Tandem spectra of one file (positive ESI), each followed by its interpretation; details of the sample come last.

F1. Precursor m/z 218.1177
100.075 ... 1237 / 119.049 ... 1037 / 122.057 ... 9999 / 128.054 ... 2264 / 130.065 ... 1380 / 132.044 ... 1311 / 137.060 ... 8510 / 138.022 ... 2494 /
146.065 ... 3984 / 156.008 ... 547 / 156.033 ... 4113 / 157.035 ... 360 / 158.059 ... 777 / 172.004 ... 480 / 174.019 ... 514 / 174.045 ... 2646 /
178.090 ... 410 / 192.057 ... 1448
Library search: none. Formula: undetermined. Low-mass fragments fit 137.060 C8H9O2+, 130.065 C9H8N+. Eluted at 39 s.

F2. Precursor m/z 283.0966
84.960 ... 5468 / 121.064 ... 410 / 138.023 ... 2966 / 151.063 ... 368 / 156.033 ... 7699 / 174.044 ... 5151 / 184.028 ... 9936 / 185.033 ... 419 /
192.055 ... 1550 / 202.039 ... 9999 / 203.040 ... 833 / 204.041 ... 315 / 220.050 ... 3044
Probably not a sample metabolite as such: calcium adduct ion, CaC11H19N2O4+. Confidence 0.78. Eluted at 38 s.

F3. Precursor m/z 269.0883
110.034 ... 307 / 121.065 ... 2639 = C8H9O+ / 137.046 ... 9999 = C5H5N4O+ / 138.049 ... 678 / 152.057 ... 1105 / 252.123 ... 307
[M+H]+ of C10H12N4O5; best candidate, uncertain: Inosine, O=c1nc[nH]c2c1ncn2C1OC(CO)C(O)C1O. Class: Purine nucleosides. Confidence 0.58. Eluted at 25 s.
Structure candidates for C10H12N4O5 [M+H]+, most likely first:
Inosine, O=c1nc[nH]c2c1ncn2C1OC(CO)C(O)C1O (0.58)
Allopurinol riboside, OCC1OC(n2ncc3c(O)ncnc32)C(O)C1O (0.15)
other (0.27)

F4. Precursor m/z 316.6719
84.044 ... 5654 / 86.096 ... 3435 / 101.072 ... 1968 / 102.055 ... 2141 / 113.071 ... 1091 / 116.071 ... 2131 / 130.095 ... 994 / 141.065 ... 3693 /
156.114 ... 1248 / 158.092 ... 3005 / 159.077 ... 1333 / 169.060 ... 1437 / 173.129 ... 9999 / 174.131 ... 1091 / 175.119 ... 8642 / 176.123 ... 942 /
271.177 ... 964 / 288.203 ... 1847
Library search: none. Formula: undetermined. Low-mass fragments fit 116.071 C5H10NO2+, 113.071 C5H9N2O+, 102.055 C4H8NO2+, 101.072 C4H9N2O+, 86.096 C5H12N+, 84.044 C4H6NO+. Eluted at 43 s.

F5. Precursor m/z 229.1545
70.066 ... 1709 = C4H8N+ / 88.076 ... 316 / 96.081 ... 575 = C6H10N+ / 114.055 ... 1108 = C5H8NO2+ / 114.091 ... 459 = C6H12NO+ / 124.076 ... 439 = C7H10NO+ / 142.086 ... 9999 = C7H12NO2+ (loss of C4H9NO) / 143.090 ... 590 /
170.082 ... 373 / 229.154 ... 9164 = C11H21N2O3+ precursor
[M]+ of C11H21N2O3; best candidate, uncertain: Tmap, CC(C(=O)N1CCCC1C(=O)[O-])[N+](C)(C)C. Confidence 0.68. Eluted at 20 s.
Structure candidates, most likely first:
Tmap, CC(C(=O)N1CCCC1C(=O)[O-])[N+](C)(C)C as [M]+ (0.68)
C[N+](C)(C)CCC(=O)N1CCCC1C(=O)O as [M]+ (in silico) (0.03)
other (0.29)

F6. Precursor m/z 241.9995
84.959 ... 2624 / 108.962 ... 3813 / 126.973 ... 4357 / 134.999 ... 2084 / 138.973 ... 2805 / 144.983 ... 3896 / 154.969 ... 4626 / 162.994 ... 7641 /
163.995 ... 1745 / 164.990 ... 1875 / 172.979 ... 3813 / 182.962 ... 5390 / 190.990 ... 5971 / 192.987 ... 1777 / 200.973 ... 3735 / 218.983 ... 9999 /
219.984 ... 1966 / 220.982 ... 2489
Likely inorganic or metal-containing ion. Confidence 0.80. Eluted at 13 s.

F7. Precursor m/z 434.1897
112.038 ... 617 / 127.087 ... 2219 = C6H11N2O+ / 169.097 ... 6840 = C8H13N2O2+ / 170.102 ... 937 / 183.112 ... 727 = C9H15N2O2+ / 201.070 ... 4025 / 235.058 ... 914 / 240.169 ... 1650 /
257.201 ... 1186 / 258.204 ... 641 / 289.170 ... 980 = C12H25N4O2S+ / 306.128 ... 971 = C15H20N3O2S+ / 307.133 ... 593 / 323.157 ... 2123 = C12H27N4O2S2+ / 392.185 ... 1411 / 393.181 ... 737 /
416.176 ... 1181 / 434.188 ... 9999 = C17H32N5O4S2+ precursor
Ion formula probably C17H32N5O4S2+. Confidence 0.53. Eluted at 30 s.

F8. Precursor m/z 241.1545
83.061 ... 668 = C4H7N2+ / 84.081 ... 917 = C5H10N+ / 109.077 ... 563 = C6H9N2+ / 110.070 ... 438 / 111.055 ... 237 = C5H7N2O+ / 124.088 ... 2790 / 125.092 ... 228 / 128.107 ... 535 = C7H14NO+ /
129.104 ... 291 / 136.074 ... 170 / 144.104 ... 174 / 152.075 ... 153 / 168.102 ... 279 = C9H14NO2+ (loss of C3H7NO) / 170.092 ... 544 / 196.096 ... 1123 = C10H14NO3+ (loss of C2H7N) / 241.155 ... 9999 = C12H21N2O3+ precursor
The ion is C12H21N2O3+. A better scan would help confirm this. Confidence 0.92. Eluted at 26 s.

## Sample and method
Species: Acinonyx jubatus
Acquired on: maXis
Material: feces
Extract: 50% methanol
Method: C18 UHPLC, maXis Q-TOF, positive mode
Treatment: diet transition phase 2
Study: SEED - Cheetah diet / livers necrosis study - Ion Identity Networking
Tags: cheetah, liver, diet, food, fecal
Repository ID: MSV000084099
